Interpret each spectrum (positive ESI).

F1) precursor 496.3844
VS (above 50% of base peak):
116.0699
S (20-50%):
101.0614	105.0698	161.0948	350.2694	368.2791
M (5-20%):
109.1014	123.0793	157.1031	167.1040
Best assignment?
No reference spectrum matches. No formula scored well. Fragments with one fitting formula: 116.0699 C5H10NO2+, 109.1014 C8H13+, 105.0698 C8H9+. tR 8.3 min.

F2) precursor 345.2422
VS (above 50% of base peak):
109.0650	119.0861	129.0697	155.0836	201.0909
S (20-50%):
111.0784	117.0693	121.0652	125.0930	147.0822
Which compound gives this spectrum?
Ion formula probably C22H33O3+. (p = 0.87). tR 8.1 min.
Annotated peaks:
  109.0650 C7H9O+
  117.0693 C9H9+
  119.0861 C9H11+
  121.0652 C8H9O+
  129.0697 C10H9+
  155.0836 C12H11+
  201.0909 C13H13O2+
Chance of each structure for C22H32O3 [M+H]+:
  Penostatin A, CCCCCCCC=CC1OC2C(=O)C=C3CC(O)CC3C2C=C1C: 0.38
  not listed: 0.62

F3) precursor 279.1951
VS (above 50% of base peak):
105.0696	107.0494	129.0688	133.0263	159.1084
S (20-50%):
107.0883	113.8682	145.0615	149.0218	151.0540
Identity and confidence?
The ion is C17H27O3+. Some main peaks are unassigned, so the spectrum may be mixed. tR 8.4 min.

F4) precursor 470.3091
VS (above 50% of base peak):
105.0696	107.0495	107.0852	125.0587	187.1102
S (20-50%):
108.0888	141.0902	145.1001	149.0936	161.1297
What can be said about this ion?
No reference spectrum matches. Candidate ion formulas, none certain: C23H45NNaO7+ 0.11. Fragments with one fitting formula: 107.0852 C8H11+, 105.0696 C8H9+. tR 8.1 min.

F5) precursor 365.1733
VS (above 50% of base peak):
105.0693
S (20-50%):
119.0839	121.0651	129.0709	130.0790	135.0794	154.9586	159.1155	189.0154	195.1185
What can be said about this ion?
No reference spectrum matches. No formula scored well. Fragments with one fitting formula: 105.0693 C8H9+. tR 7.9 min.

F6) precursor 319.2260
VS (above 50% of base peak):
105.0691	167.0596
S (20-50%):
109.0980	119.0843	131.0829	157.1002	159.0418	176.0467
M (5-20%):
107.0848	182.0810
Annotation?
The ion is C20H31O3+. Some main peaks are unassigned, so the spectrum may be mixed. tR 8.3 min.

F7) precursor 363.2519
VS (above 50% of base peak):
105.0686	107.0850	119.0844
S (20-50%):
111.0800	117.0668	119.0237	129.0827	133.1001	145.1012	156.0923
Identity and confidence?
Likely formula C22H34O4 ([M+H]+, ion C22H35O4+). (p = 0.85). tR 8.1 min.
Annotated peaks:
  105.0686 C8H9+
  107.0850 C8H11+
  111.0800 C7H11O+
  119.0844 C9H11+
  133.1001 C10H13+
  145.1012 C11H13+

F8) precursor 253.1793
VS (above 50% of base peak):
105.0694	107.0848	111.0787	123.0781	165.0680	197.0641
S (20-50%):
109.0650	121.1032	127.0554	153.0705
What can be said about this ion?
Ion formula probably C15H25O3+. tR 7.9 min.

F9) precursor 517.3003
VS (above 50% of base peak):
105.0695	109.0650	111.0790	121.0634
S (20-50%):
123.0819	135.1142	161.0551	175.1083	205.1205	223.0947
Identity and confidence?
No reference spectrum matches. No formula scored well. Fragments with one fitting formula: 105.0695 C8H9+. tR 7.9 min.

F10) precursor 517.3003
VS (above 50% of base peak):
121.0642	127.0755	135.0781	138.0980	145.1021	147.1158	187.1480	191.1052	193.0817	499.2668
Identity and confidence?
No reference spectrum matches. No formula scored well. tR 8.2 min.

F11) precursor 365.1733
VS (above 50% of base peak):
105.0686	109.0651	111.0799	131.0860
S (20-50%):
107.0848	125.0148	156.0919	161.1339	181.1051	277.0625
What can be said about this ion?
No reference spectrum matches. No formula scored well. Fragments with one fitting formula: 131.0860 C10H11+. tR 7.9 min.

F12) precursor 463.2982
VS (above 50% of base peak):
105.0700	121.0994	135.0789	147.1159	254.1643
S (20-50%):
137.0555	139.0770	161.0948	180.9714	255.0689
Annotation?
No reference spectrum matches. No formula scored well. Fragments with one fitting formula: 105.0700 C8H9+. tR 8.5 min.

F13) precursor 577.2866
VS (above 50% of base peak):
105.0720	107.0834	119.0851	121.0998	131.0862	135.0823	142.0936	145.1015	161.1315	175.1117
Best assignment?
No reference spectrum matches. No formula scored well. Fragments with one fitting formula: 145.1015 C11H13+, 131.0862 C10H11+, 119.0851 C9H11+. tR 8.1 min.

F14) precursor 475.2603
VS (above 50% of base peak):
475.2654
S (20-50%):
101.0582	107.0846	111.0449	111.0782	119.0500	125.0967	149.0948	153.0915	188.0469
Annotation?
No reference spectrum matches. No formula scored well. Fragments with one fitting formula: 125.0967 C8H13O+, 111.0449 C6H7O2+. tR 7.9 min.

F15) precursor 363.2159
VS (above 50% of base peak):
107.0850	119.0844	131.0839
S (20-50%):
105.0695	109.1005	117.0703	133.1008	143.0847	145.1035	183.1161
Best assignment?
Likely formula C21H30O5 ([M+H]+, ion C21H31O5+). (p = 0.85). tR 8.1 min.
Annotated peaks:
  105.0695 C8H9+
  107.0850 C8H11+
  109.1005 C8H13+
  117.0703 C9H9+
  119.0844 C9H11+
  131.0839 C10H11+
  133.1008 C10H13+
  143.0847 C11H11+
  183.1161 C14H15+

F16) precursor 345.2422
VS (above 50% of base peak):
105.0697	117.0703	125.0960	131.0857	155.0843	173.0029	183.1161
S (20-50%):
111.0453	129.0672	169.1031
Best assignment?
Ion formula probably C22H33O3+. tR 8.2 min.

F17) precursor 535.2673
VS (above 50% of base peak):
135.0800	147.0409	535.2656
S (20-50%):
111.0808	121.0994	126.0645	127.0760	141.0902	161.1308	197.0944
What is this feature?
Ion formula probably C30H40NaO7+. This ion alone may not settle the call. (p = 0.85). tR 8.3 min.
Annotated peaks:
  111.0808 C7H11O+
  127.0760 C7H11O2+
  135.0800 C9H11O+
  141.0902 C8H13O2+
  147.0409 C7H8NaO2+
  535.2656 C30H40NaO7+ (precursor)

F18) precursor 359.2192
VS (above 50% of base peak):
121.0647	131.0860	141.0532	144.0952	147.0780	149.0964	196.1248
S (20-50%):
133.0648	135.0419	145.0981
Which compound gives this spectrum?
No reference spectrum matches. No formula scored well. Fragments with one fitting formula: 131.0860 C10H11+. tR 8.0 min.

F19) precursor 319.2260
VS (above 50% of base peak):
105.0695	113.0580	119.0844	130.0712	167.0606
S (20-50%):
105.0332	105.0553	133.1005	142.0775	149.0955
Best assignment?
Likely formula C20H30O3 ([M+H]+, ion C20H31O3+). (p = 0.90). tR 8.3 min.
Annotated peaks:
  105.0332 C7H5O+
  105.0553 C4H9O3+
  105.0695 C8H9+
  113.0580 C6H9O2+
  119.0844 C9H11+
  133.1005 C10H13+
  149.0955 C10H13O+
Chance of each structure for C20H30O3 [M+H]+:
  Oxymesterone, CC12CCC(=O)C(O)=C1CCC1C2CCC2(C)C1CCC2(C)O: 0.46
  not listed: 0.54

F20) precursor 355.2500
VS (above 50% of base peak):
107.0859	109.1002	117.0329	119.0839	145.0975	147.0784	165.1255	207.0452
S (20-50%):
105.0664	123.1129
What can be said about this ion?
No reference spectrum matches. No formula scored well. Fragments with one fitting formula: 107.0859 C8H11+. tR 8.5 min.

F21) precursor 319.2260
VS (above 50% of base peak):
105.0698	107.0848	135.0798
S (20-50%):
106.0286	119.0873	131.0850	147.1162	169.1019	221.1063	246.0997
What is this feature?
Likely formula C20H30O3 ([M+H]+, ion C20H31O3+). (p = 0.72). tR 8.1 min.
Annotated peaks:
  105.0698 C8H9+
  107.0848 C8H11+
  131.0850 C10H11+
  135.0798 C9H11O+
  147.1162 C11H15+
  169.1019 C13H13+

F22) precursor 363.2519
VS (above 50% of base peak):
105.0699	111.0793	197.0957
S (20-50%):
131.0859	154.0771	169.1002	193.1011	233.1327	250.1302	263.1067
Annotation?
Likely formula C22H34O4 ([M+H]+, ion C22H35O4+). (p = 0.83). tR 8.5 min.
Annotated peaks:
  105.0699 C8H9+
  111.0793 C7H11O+
  131.0859 C10H11+
  169.1002 C13H13+
  193.1011 C15H13+
  197.0957 C14H13O+

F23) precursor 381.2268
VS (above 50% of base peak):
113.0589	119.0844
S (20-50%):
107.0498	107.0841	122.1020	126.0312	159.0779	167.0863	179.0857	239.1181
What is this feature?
Ion formula probably C21H33O6+. (p = 0.57). tR 8.2 min.
Annotated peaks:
  107.0498 C7H7O+
  107.0841 C8H11+
  113.0589 C6H9O2+
  119.0844 C9H11+
  167.0863 C13H11+
  179.0857 C14H11+

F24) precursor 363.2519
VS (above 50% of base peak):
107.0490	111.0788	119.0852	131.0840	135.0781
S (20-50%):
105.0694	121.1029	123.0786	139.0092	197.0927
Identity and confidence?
The ion is C22H35O4+. Some main peaks are unassigned, so the spectrum may be mixed. tR 8.5 min.

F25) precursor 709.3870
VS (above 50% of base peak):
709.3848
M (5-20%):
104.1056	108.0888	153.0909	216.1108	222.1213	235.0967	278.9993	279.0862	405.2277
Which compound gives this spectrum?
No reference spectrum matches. No formula scored well. Fragments with one fitting formula: 104.1056 C5H14NO+. Possible markers: 104.1056 (choline). tR 7.9 min.

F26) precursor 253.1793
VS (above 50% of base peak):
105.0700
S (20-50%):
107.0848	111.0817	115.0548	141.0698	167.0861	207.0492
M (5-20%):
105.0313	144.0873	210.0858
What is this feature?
Ion formula probably C15H25O3+. Some main peaks are unassigned, so the spectrum may be mixed. tR 8.0 min.

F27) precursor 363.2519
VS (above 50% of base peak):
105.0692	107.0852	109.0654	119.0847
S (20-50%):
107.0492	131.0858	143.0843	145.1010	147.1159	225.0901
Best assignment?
Likely formula C22H34O4 ([M+H]+, ion C22H35O4+). (p = 0.83). tR 8.4 min.
Annotated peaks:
  105.0692 C8H9+
  107.0492 C7H7O+
  107.0852 C8H11+
  109.0654 C7H9O+
  119.0847 C9H11+
  131.0858 C10H11+
  143.0843 C11H11+
  145.1010 C11H13+
  147.1159 C11H15+

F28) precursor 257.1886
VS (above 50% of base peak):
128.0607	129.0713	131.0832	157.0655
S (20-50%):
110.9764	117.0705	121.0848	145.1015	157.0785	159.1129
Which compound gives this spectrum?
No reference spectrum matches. No formula scored well. Fragments with one fitting formula: 145.1015 C11H13+, 117.0705 C9H9+. tR 8.1 min.

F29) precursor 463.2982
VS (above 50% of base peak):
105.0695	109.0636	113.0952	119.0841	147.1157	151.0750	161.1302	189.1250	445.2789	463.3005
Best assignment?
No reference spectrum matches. No formula scored well. Fragments with one fitting formula: 105.0695 C8H9+. tR 8.6 min.

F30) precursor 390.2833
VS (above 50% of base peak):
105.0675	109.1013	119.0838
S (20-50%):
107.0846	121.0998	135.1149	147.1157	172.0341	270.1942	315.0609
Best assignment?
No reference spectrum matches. No formula scored well. Fragments with one fitting formula: 109.1013 C8H13+. tR 8.5 min.

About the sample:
Organism or sample type: Oldenlandia diffusa
Mass spectrometer: 6545 Q-TOF LC/MS
Preparation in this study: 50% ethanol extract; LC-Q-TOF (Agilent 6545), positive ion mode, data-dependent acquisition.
Sample metadata: extract: 50% ethanol; material: herbal medicine (traditional Chinese medicine) extract
Project: TCM BHSSC 50% EtOH extract Positive ion data
